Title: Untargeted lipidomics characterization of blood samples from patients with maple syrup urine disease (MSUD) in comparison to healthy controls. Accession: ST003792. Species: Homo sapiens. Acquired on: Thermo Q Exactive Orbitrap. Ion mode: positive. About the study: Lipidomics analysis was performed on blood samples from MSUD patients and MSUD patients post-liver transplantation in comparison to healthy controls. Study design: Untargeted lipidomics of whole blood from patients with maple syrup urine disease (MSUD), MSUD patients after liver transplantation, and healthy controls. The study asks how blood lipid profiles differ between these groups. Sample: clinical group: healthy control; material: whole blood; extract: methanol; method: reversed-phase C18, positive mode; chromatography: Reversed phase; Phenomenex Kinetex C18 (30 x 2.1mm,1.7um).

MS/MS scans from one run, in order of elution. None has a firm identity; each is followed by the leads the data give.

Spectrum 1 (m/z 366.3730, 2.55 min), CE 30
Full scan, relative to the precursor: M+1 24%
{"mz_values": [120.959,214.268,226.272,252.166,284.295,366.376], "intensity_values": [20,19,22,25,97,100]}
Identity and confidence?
Composition C24H48NO+; not identified further.

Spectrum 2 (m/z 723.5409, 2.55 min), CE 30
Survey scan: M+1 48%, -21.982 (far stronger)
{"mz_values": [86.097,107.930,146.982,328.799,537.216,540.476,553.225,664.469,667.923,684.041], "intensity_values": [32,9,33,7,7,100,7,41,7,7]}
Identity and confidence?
Composition C39H77N2NaO6P+; not identified further. Class: Sphingolipids.
Assigned peaks: m/z 86.097 C5H12N+; m/z 664.469 C36H68NNaO6P+ loss of C3H9N

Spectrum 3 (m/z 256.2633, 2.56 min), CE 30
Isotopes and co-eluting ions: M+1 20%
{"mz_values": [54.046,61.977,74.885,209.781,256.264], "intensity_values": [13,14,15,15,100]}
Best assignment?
Best ion formula, uncertain: C16H34NO+.

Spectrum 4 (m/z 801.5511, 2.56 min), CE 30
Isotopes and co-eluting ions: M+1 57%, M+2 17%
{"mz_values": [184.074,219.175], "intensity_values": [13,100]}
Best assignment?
Best ion formula, uncertain: C48H73N4O6+.
Assigned peaks: m/z 184.074 C7H10N3O3+; m/z 219.175 C13H21N3+•
Possible structures for C48H69N3O6 [M+NH4]+ (probability): Irganox 3114, CC(C)(C)c1cc(Cn2c(=O)n(Cc3cc(C(C)(C)C)c(O)c(C(C)(C)C)c3)c(=O)n(Cc3cc(C(C)(C)C)c(O)c(C(C)(C)C)c3)c2=O)cc(C(C)(C)C)c1O, p=30%; none of these, p=70%

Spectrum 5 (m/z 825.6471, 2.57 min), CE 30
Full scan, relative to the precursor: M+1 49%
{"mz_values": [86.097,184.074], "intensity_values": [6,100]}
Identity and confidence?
Best ion formula, uncertain: C47H90N2O7P+.
Assigned peaks: m/z 86.097 C5H12N+; m/z 184.074 C5H15NO4P+

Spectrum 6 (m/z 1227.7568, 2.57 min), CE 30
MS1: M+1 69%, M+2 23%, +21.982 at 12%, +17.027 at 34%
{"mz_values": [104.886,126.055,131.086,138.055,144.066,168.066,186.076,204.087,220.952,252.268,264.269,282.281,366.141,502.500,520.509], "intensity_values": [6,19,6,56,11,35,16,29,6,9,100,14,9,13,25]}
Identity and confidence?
Composition C60H111N2O23+; not identified further. Class: Sphingolipids.
Assigned peaks: m/z 126.055 C6H8NO2+; m/z 131.086 C10H11+; m/z 138.055 C7H8NO2+; m/z 144.066 C6H10NO3+; m/z 168.066 C8H10NO3+; m/z 186.076 C8H12NO4+; m/z 204.087 C8H14NO5+; m/z 282.281 C18H36NO+; m/z 366.141 C14H24NO10+; m/z 502.500 C34H64NO+

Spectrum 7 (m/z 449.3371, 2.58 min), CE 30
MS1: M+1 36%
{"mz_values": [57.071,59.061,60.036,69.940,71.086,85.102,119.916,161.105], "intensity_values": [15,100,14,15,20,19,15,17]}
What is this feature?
Formula: undetermined. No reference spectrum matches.

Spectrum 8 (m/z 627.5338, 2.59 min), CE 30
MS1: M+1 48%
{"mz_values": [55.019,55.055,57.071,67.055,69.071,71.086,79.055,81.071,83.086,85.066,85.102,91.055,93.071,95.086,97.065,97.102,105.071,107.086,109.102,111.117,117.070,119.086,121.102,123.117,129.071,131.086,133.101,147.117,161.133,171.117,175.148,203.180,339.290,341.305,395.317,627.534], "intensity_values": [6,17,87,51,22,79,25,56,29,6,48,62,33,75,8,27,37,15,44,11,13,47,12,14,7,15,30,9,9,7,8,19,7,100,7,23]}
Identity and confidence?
Best ion formula, uncertain: C41H71O4+.
Assigned peaks: m/z 55.019 C3H3O+; m/z 55.055 C4H7+; m/z 57.071 C4H9+; m/z 67.055 C5H7+; m/z 69.071 C5H9+; m/z 71.086 C5H11+; m/z 79.055 C6H7+; m/z 81.071 C6H9+; m/z 83.086 C6H11+; m/z 85.066 C5H9O+; m/z 85.102 C6H13+; m/z 91.055 C7H7+; m/z 93.071 C7H9+; m/z 95.086 C7H11+; m/z 97.065 C6H9O+; m/z 97.102 C7H13+; m/z 105.071 C8H9+; m/z 107.086 C8H11+; m/z 109.102 C8H13+; m/z 111.117 C8H15+; m/z 117.070 C9H9+; m/z 119.086 C9H11+; m/z 121.102 C9H13+; m/z 123.117 C9H15+; m/z 129.071 C10H9+; m/z 131.086 C10H11+; m/z 133.101 C10H13+; m/z 161.133 C12H17+; m/z 171.117 C13H15+; m/z 203.180 C15H23+; m/z 395.317 C24H43O4+; m/z 627.534 C41H71O4+ (precursor)

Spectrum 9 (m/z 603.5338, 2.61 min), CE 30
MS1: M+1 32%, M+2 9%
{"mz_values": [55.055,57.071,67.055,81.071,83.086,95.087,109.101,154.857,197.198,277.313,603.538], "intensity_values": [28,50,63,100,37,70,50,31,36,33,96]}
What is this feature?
Best ion formula, uncertain: C39H71O4+.
Assigned peaks: m/z 55.055 C4H7+; m/z 57.071 C4H9+; m/z 67.055 C5H7+; m/z 81.071 C6H9+; m/z 83.086 C6H11+; m/z 95.087 C7H11+; m/z 109.101 C8H13+; m/z 603.538 C39H71O4+ (precursor)

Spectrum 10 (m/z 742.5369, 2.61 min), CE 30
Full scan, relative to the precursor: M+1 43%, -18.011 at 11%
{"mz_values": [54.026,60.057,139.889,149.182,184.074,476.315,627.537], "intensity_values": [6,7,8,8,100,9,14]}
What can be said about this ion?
Best ion formula, uncertain: C41H77NO8P+. Class: Glycerophospholipids.
Assigned peaks: m/z 184.074 C5H15NO4P+; m/z 476.315 C24H47NO6P+

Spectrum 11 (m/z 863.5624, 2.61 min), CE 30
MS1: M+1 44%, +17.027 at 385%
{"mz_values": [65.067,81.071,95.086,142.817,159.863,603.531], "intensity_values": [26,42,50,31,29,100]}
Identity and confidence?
C45H84O13P+; most likely C45H83O13P as [M+H]+. No structure assigned. Class: Glycerophospholipids.
Assigned peaks: m/z 81.071 C6H9+; m/z 95.086 C7H11+

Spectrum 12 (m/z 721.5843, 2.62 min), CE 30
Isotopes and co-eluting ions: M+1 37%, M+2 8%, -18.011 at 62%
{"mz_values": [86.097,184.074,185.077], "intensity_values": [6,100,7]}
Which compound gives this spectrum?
C39H82N2O7P+; most likely C39H81N2O7P as [M+H]+. No structure assigned.
Assigned peaks: m/z 86.097 C5H12N+; m/z 184.074 C5H15NO4P+

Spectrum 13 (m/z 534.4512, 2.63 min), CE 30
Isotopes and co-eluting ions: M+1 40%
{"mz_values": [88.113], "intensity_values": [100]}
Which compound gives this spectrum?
Best ion formula, uncertain: C33H60NO4+. A better scan would help confirm this.
Assigned peaks: m/z 88.113 C5H14N+

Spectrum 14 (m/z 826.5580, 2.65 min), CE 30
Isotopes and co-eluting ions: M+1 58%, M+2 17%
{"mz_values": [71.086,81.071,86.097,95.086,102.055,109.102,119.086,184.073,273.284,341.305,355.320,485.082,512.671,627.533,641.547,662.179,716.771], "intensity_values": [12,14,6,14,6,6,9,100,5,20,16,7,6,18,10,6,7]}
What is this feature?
C45H81NO10P+; most likely C45H80NO10P as [M+H]+. No structure assigned. Class: Glycerophospholipids. A better scan would help confirm this.
Assigned peaks: m/z 71.086 C5H11+; m/z 81.071 C6H9+; m/z 86.097 C5H12N+; m/z 95.086 C7H11+; m/z 102.055 C4H8NO2+; m/z 109.102 C8H13+; m/z 119.086 C9H11+; m/z 184.073 C5H15NO4P+
Possible structures for C45H80NO10P [M+H]+ (probability): CCCCCC=CCC=CCC=CCC=CCCCC(=O)OC(COC(=O)CCCCCCCCCCCCCCCCC)COP(=O)(O)OCCNCC(=O)O, p=30%; CCCCCC=CCC=CCC=CCC=CCCCC(=O)OCC(COP(=O)(O)OCCNCC(=O)O)OC(=O)CCCCCCCCCCCCCCCCC (in silico), p=3%; none of these, p=67%

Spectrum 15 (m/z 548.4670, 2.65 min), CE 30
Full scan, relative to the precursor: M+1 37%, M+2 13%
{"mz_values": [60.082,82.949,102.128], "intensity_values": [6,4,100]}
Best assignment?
Ranked ion formulas (unconfirmed): C34H62NO4+, score 0.48. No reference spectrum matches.
